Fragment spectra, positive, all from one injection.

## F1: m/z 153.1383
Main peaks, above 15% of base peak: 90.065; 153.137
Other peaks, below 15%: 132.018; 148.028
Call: Best ion formula, uncertain: C9H17N2+. RT = 356 s

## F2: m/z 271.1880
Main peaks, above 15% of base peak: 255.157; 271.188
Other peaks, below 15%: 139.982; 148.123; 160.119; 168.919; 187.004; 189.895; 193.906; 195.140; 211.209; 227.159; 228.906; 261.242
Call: No confident match or formula. RT = 184 s

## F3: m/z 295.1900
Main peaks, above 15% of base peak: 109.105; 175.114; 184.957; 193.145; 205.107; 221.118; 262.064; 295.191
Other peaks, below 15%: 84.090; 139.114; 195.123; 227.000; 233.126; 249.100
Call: Best ion formula, uncertain: C17H27O4+. Some main peaks are unassigned, so the spectrum may be mixed. RT = 212 s

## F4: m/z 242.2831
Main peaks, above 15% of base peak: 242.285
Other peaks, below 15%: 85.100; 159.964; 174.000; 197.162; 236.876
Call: Best ion formula, uncertain: C16H36N+. A better scan would help confirm this. RT = 568 s

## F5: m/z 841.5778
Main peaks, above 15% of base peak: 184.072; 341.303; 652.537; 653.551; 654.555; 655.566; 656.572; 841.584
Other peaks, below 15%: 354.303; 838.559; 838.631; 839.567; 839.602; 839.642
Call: Probably PS 40:4, C46H82NO10P, as [M+H]+. The selected precursor is its M+1 isotope peak. Confidence 0.75. RT = 632 s

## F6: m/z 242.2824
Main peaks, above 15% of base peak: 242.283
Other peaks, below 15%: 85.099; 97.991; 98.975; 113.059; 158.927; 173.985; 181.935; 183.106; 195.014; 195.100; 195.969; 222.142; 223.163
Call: Composition C16H36N+; not identified further. A better scan would help confirm this. RT = 272 s

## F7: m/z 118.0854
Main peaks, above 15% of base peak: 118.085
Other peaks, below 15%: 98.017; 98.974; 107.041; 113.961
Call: Best ion formula, uncertain: C5H12NO2+. A better scan would help confirm this. RT = 228 s

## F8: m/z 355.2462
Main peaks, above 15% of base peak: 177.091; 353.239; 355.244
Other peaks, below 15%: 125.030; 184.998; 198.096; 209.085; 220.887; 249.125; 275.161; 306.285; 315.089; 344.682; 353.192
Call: Best ion formula, uncertain: C18H36NaO5+. Another ion of the same compound would help confirm this. RT = 191 s

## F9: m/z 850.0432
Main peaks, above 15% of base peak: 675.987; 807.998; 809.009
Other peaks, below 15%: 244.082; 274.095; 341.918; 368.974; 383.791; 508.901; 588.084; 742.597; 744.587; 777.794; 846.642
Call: Mass differences fit C3H6 to 807.998. RT = 323 s

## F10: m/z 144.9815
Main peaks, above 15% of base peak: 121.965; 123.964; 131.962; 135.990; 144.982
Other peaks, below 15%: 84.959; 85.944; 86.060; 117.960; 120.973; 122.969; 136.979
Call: Reads as inorganic or metal-containing ion. Confidence 0.80. RT = 478 s

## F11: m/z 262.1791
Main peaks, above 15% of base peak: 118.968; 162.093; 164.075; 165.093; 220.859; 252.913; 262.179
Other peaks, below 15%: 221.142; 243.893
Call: Best ion formula, uncertain: C16H24NO2+. A better scan would help confirm this. RT = 618 s

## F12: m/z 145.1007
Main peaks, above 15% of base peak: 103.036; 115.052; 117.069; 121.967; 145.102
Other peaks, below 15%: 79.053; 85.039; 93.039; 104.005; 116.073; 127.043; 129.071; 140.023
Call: Tentative formulas, best first: C11H13+ 0.43. Mass differences fit C2H4 to 117.069. RT = 160 s

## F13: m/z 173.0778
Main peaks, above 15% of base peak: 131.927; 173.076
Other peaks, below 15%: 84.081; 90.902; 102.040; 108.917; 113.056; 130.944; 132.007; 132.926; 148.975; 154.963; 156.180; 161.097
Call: Mass differences fit C2H4O2 to 113.056. RT = 274 s

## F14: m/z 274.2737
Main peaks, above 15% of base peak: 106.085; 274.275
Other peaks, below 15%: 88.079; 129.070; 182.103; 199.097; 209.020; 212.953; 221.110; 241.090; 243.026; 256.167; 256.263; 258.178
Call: Composition C16H36NO2+; not identified further. RT = 183 s

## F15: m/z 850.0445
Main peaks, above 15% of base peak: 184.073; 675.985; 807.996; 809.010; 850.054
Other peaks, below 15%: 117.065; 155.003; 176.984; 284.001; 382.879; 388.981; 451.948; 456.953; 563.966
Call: Mass differences fit C3H6 to 807.996. RT = 638 s

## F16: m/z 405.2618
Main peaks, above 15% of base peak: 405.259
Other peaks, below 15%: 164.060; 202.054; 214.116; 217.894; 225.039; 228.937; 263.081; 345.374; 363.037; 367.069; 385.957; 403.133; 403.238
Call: Best ion formula, uncertain: C24H37O5+. A better scan would help confirm this. Some main peaks are unassigned, so the spectrum may be mixed. RT = 285 s

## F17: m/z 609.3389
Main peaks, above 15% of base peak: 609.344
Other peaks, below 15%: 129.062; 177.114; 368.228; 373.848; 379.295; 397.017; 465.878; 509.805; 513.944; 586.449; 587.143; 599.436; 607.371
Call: Best ion formula, uncertain: C34H50NaO8+. Another ion of the same compound would help confirm this. RT = 359 s

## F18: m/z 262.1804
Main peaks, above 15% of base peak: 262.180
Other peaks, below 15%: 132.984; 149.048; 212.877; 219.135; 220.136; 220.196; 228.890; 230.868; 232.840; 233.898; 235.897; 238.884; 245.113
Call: Best ion formula, uncertain: C16H24NO2+. RT = 650 s

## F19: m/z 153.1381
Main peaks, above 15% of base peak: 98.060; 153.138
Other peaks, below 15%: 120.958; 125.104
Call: Best ion formula, uncertain: C9H17N2+. RT = 456 s

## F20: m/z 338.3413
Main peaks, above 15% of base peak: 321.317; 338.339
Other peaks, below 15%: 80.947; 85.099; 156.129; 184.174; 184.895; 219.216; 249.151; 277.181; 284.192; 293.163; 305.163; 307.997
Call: Best ion formula, uncertain: C22H44NO+. RT = 654 s

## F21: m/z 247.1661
Main peaks, above 15% of base peak: 124.086 [C6H10N3+ (loss of C6H9N3)]; 189.112 [C10H13N4+ (loss of C2H6N2)]
Other peaks, below 15%: 76.036; 80.947; 134.970; 142.117; 145.937; 162.080; 165.092; 181.971; 188.978; 188.996; 191.972; 206.139 [C10H16N5+ (loss of C2H3N)]
Call: Best ion formula, uncertain: C12H19N6+. A better scan would help confirm this. Confidence 0.68. RT = 580 s

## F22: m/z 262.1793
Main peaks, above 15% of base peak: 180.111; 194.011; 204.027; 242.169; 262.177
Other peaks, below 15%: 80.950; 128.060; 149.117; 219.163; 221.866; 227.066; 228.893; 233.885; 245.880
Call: Best ion formula, uncertain: C16H24NO2+. A better scan would help confirm this. RT = 683 s

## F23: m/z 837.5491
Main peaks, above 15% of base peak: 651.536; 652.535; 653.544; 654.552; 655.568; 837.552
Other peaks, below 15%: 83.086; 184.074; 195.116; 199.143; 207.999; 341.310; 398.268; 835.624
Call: Best ion formula, uncertain: C46H79NO10P+. The selected precursor is its M+1 isotope peak. RT = 584 s

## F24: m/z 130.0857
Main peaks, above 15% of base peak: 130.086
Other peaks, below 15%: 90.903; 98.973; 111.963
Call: Best ion formula, uncertain: C6H12NO2+. RT = 197 s

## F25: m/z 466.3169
Main peaks, above 15% of base peak: 119.086 [C9H11+]; 147.117 [C11H15+]; 337.251 [C24H33O+ (loss of C2H11NO5)]; 412.284 [C26H38NO3+ (loss of 3 H2O)]; 430.299; 431.300; 466.317 [precursor]
Other peaks, below 15%: 131.071 [C6H11O3+]; 133.102 [C10H13+]; 238.113; 253.141 [C14H21O4+]; 277.195; 329.122; 448.292
Call: Tentatively glycocholic acid, CC(CCC(=O)NCC(=O)O)C1CCC2C3C(O)CC4CC(O)CCC4(C)C3CC(O)C12C or a related isomer (C26H43NO6, [M+H]+). Confidence 0.64. RT = 169 s

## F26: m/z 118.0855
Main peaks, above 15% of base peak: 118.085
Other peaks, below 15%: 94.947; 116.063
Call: Composition C5H12NO2+; not identified further. A better scan would help confirm this. RT = 337 s

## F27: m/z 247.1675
Main peaks, above 15% of base peak: 124.086 [C6H10N3+ (loss of C6H9N3)]
Other peaks, below 15%: 114.942; 125.090; 148.086 [C8H10N3+ (loss of C4H9N3)]; 162.901; 181.976; 184.122; 189.118; 190.117; 192.907; 206.141 [C10H16N5+ (loss of C2H3N)]; 212.153; 221.153; 243.111
Call: Best ion formula, uncertain: C12H19N6+. The call may need more than this one scan. Confidence 0.71. RT = 449 s

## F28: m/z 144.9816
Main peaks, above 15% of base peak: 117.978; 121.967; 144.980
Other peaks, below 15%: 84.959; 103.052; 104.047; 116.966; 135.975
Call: Reads as inorganic or metal-containing ion. A better scan would help confirm this. Confidence 0.57. RT = 412 s

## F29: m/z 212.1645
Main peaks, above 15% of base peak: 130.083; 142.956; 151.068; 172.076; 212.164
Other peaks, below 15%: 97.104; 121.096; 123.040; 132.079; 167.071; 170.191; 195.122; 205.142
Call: Composition C12H22NO2+; not identified further. A better scan would help confirm this. RT = 674 s

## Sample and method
Mass spectrometer: maXis
Study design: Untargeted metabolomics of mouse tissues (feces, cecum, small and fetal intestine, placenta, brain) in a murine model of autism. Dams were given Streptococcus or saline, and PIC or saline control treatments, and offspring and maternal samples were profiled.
Sample metadata: run type: blank
Study: CalTech murine model autism study
